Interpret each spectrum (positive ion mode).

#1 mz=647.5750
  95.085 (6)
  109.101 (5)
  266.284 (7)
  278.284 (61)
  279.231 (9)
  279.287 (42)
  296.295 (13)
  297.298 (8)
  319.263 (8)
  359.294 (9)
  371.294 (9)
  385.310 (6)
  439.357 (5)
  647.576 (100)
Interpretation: Small ions: 109.101 C8H13+, 95.085 C7H11+. Eluted at 1531 s.

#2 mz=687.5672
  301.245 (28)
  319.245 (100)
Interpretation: Tentative composition C45H76NaO3+. This scan alone may not settle the call. Eluted at 1532 s.

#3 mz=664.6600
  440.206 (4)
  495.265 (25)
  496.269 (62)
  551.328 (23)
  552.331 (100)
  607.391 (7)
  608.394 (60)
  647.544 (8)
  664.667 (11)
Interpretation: Tentative composition C43H86NO3+. Much of the strong signal is not assigned to this ion. Eluted at 1535 s.

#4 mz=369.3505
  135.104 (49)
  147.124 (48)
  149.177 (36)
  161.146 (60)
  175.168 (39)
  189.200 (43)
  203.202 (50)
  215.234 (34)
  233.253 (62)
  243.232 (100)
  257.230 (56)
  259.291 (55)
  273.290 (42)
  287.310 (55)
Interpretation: Tentative composition C27H45+. This scan alone may not settle the call. Much of the strong signal is not assigned to this ion. Eluted at 1541 s.

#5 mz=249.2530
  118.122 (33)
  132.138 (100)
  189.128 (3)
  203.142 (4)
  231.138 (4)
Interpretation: Small ions: 132.138 C7H18NO+, 118.122 C6H16NO+. Eluted at 1543 s.

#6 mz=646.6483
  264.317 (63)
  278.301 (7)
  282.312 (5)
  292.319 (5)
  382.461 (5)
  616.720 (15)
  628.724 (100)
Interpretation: Likely inorganic or metal-containing ion. Eluted at 1545 s.

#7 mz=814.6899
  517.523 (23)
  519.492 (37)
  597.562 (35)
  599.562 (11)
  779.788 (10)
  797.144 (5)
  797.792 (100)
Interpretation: Ion formula C51H92NO6+; adduct and structure open. This scan alone may not settle the call. Eluted at 1547 s.

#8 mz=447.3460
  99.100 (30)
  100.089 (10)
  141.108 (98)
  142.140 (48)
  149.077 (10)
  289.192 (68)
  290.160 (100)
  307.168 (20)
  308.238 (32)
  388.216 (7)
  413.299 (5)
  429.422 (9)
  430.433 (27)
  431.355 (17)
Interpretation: Tentative composition C28H47O4+. This scan alone may not settle the call. Much of the strong signal is not assigned to this ion. Eluted at 1550 s.

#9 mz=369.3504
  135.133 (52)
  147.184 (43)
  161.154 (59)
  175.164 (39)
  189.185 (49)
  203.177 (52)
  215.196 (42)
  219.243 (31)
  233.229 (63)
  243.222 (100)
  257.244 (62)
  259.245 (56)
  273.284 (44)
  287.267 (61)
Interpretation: Tentative composition C27H45+. This scan alone may not settle the call. Much of the strong signal is not assigned to this ion. Eluted at 1554 s.

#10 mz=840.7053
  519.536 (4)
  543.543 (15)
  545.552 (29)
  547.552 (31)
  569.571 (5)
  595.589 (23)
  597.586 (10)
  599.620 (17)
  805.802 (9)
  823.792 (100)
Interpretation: Tentative composition C53H94NO6+. Eluted at 1558 s.

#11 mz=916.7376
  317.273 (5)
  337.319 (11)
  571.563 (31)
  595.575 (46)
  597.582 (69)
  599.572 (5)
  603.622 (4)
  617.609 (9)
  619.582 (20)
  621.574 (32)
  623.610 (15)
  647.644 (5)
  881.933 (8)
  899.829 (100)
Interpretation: Tentative composition C59H98NO6+. Eluted at 1559 s.

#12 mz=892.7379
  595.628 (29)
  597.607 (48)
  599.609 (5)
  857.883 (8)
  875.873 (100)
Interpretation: Ion formula C57H98NO6+; adduct and structure open. This scan alone may not settle the call. Much of the strong signal is not assigned to this ion. Eluted at 1561 s.

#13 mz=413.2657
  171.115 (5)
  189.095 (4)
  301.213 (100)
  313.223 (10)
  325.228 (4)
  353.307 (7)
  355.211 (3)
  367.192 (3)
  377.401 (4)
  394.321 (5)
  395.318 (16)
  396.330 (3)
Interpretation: Tentative composition C24H38NaO4+. Eluted at 1561 s.
Assigned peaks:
  301.213 C18H30NaO2+

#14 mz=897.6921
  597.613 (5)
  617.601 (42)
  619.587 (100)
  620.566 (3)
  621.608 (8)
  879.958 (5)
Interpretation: Ion formula C57H94NaO6+; adduct and structure open. Another ion of the same compound would help confirm this. Eluted at 1565 s.

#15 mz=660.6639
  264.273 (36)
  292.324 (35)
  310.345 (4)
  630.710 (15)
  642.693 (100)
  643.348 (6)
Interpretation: Ion formula C44H86NO2+; adduct and structure open. This scan alone may not settle the call. Much of the strong signal is not assigned to this ion. Eluted at 1567 s.

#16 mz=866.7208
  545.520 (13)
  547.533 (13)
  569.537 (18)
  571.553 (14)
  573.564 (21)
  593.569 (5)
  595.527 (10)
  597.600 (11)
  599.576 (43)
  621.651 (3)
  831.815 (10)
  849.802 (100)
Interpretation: Tentative composition C55H96NO6+. This scan alone may not settle the call. Eluted at 1569 s.

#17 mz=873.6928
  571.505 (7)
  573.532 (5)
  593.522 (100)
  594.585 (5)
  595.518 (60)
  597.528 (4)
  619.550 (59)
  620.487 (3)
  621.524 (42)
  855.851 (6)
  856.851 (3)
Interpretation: Ion formula C55H94NaO6+; adduct and structure open. This scan alone may not settle the call. Eluted at 1585 s.

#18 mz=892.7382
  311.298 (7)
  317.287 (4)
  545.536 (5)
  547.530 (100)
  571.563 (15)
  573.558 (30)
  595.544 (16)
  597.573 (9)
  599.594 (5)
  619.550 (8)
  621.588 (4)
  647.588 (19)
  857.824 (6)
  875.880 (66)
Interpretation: Tentative composition C57H98NO6+. Eluted at 1586 s.
Assigned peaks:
  599.594 C38H79O4+
  595.544 C41H71O2+
  573.558 C39H73O2+
  571.563 C36H75O4+

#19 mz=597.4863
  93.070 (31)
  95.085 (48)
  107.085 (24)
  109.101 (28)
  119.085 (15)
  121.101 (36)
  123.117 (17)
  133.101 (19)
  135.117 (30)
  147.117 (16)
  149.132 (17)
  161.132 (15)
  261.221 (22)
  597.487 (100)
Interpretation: Tentative composition C39H65O4+. Eluted at 1590 s.
Assigned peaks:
  597.487 precursor
  261.221 C18H29O+
  161.132 C12H17+
  149.132 C11H17+
  147.117 C11H15+
  135.117 C10H15+
  133.101 C10H13+
  123.117 C9H15+
  121.101 C9H13+
  119.085 C9H11+
  109.101 C8H13+
  107.085 C8H11+
  95.085 C7H11+
  93.070 C7H9+

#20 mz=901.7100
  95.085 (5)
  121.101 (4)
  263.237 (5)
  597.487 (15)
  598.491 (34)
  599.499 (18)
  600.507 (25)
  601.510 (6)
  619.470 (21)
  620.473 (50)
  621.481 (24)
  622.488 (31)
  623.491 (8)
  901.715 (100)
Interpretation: Small ions: 121.101 C9H13+, 95.085 C7H11+. Eluted at 1591 s.

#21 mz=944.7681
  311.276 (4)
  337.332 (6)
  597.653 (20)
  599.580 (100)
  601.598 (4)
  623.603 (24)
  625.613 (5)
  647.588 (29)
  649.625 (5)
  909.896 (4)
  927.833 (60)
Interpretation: Ion formula C61H102NO6+; adduct and structure open. This scan alone may not settle the call. Eluted at 1592 s.

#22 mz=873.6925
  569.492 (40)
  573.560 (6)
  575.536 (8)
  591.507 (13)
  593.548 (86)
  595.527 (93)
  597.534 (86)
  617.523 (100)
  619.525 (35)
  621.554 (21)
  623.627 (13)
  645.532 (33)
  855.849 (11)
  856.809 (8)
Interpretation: C55H94NaO6+; most likely C55H94O6 as [M+Na]+. No structure assigned. Class: Glycerolipids. This scan alone may not settle the call. Eluted at 1597 s.
Assigned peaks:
  619.525 C37H72NaO5+
  617.523 C41H70NaO2+
  575.536 C36H72NaO3+
  569.492 C38H65O3+

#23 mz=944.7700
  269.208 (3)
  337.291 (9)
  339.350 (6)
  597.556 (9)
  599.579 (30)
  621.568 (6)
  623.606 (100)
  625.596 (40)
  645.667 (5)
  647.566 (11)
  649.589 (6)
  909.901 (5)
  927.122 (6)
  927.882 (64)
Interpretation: Ion formula C61H102NO6+; adduct and structure open. This scan alone may not settle the call. Eluted at 1600 s.

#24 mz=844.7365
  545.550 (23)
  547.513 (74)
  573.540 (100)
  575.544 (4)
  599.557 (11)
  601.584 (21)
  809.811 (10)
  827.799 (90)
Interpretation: Tentative composition C53H98NO6+. Eluted at 1604 s.

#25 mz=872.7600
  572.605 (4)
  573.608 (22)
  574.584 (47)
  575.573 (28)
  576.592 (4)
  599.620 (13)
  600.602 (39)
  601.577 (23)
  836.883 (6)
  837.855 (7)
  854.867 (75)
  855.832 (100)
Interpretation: Tentative composition C55H100NO6+. The selected precursor is its M+2 isotope peak. Eluted at 1609 s.

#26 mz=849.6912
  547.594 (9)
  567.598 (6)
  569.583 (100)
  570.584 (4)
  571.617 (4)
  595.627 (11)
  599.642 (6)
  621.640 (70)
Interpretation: Tentative composition C53H94NaO6+. Eluted at 1609 s.
Assigned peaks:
  569.583 C37H77O3+

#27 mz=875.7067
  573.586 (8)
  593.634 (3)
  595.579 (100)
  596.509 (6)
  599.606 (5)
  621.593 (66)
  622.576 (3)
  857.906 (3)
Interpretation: Tentative composition C55H96NaO6+. Eluted at 1609 s.
Assigned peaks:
  599.606 C40H80NaO+

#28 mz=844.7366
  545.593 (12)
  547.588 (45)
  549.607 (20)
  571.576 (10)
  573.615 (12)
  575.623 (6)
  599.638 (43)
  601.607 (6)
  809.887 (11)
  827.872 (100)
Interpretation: Ion formula C53H98NO6+; adduct and structure open. This scan alone may not settle the call. Eluted at 1613 s.

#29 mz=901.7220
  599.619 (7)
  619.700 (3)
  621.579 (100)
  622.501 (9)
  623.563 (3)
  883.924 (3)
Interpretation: Tentative composition C57H98NaO6+. Eluted at 1613 s.

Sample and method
Species: Homo sapiens
Instrument: LTQ Velos ETD
Study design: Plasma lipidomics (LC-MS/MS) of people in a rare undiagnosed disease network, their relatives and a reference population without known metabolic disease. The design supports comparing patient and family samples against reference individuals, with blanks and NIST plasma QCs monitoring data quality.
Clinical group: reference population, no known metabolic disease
Material: blood plasma
Method: LC-MS/MS lipidomics positive mode
Dataset: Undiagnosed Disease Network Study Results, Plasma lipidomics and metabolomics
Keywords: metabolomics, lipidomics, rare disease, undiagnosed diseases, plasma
